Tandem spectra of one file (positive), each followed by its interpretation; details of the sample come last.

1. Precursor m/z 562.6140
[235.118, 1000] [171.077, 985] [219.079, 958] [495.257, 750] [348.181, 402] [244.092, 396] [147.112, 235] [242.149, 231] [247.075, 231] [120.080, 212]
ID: Small ions: 147.112 C6H15N2O2+, 120.080 C8H10N+. No confident formula. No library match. RT = 223 s

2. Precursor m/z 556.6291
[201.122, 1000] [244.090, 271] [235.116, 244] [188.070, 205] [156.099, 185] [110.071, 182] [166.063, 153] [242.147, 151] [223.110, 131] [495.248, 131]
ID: Small ions: 110.071 C5H8N3+. No confident formula. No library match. RT = 226 s

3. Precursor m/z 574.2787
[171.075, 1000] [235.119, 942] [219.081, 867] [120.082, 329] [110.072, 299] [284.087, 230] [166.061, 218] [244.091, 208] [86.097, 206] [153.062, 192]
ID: Small ions: 86.097 C5H12N+. No confident formula. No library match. RT = 227 s

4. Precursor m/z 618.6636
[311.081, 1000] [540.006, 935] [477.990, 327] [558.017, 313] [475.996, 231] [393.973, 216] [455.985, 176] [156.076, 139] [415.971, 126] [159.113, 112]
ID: Small ions: 159.113 C7H15N2O2+, 156.076 C6H10N3O2+. No confident formula. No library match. RT = 230 s

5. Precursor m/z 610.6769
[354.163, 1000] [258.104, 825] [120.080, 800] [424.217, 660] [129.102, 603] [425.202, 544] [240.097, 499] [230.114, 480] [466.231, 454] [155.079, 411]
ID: Small ions: 129.102 C6H13N2O+, 120.080 C8H10N+. No confident formula. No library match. RT = 234 s

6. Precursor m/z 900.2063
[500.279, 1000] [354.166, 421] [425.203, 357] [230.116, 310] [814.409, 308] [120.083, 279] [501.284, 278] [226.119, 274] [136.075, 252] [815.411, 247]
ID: Small ions: 136.075 C8H10NO+. No confident formula. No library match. RT = 248 s

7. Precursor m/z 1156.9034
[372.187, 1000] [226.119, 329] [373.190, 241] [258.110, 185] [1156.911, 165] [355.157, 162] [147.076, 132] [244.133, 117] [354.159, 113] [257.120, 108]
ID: Small ions: 147.076 C5H11N2O3+. No confident formula. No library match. RT = 252 s

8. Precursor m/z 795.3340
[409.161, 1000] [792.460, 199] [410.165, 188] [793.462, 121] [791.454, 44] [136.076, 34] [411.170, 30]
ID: C44H52NaO12+; most likely C22H26O6 as [2M+Na]+. No structure assigned. This ion alone may not settle the call. Confidence 0.85. RT = 313 s.
Fragment ions: 409.161 = C22H26NaO6+

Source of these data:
Species: Mus musculus
MS platform: impact
Study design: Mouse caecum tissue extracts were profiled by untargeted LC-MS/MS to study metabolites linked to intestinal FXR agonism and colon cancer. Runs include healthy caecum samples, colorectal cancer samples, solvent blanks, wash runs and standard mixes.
Sample: method: C18 RP-UHPLC, Bruker Maxis Impact, positive ESI; extract: methanol-water (1:1); health: healthy; material: caecum tissue
Title: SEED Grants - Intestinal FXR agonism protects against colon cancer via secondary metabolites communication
